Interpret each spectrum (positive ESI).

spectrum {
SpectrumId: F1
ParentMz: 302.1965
72.0808[13] [C4H10N+]
84.0807[11] [C5H10N+]
86.0600[6] [C4H8NO+]
86.0965[28] [C5H12N+]
129.1024[12]
145.0498[8] [C6H9O4+]
162.0760[31] [C6H12NO4+]
202.1073[93] [C9H16NO4+]
215.1395[5]
302.1965[100] [C15H28NO5+ precursor]
}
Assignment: Tentative composition C15H28NO5+. Eluted at 2.6 min. CE 30.
Possible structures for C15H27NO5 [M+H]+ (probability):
  CC1(C)CC(O)CC(C)(C)N1CCOC(=O)CCC(=O)O (0.21)
  CC1(C)CC(O)CC(C)(C)N1CCOC(=O)CCOC=O (0.05)
  CC1(C)CC(O)CC(C)(C)N1C(CCCC(=O)O)C(=O)O (in silico) (0.03)
  not listed (0.71)

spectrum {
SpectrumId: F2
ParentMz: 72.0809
44.0495[2] [C2H6N+ loss of C2H4]
55.0178[1]
55.0542[15] [C4H7+ loss of NH3]
72.0808[100] [C4H10N+ precursor]
}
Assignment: C4H10N+; most likely C4H9N as [M+H]+. No structure assigned. Eluted at 2.6 min. CE 30.
Possible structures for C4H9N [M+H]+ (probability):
  Pyrrolidine, C1CCNC1 (0.16)
  not listed (0.84)

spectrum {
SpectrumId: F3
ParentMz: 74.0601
46.0652[4] [C2H8N+ loss of CO]
56.0495[12] [C3H6N+ loss of H2O]
57.0335[4] [C3H5O+ loss of NH3]
71.0291[2]
74.0601[100] [C3H8NO+ precursor]
}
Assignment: C3H8NO+; most likely C3H7NO as [M+H]+. No structure assigned. Eluted at 2.6 min. CE 30.
Possible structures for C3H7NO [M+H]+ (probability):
  Aminoacetone, CC(=O)CN (0.22)
  Propanamide, CCC(N)=O (0.09)
  2-aminoprop-2-en-1-ol, C=C(N)CO (0.03)
  not listed (0.66)

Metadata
Organism or sample type: Lacticaseibacillus casei
Mass spectrometer: Thermo Orbitrap Exploris 120
Material: bacterial cells
Treatment: hydrogen peroxide oxidative stress
Medium: MRS
Time: 2 hours
Genotype: wild type
Dose: 1.5 mM
Method: positive ion mode, reversed phase
Data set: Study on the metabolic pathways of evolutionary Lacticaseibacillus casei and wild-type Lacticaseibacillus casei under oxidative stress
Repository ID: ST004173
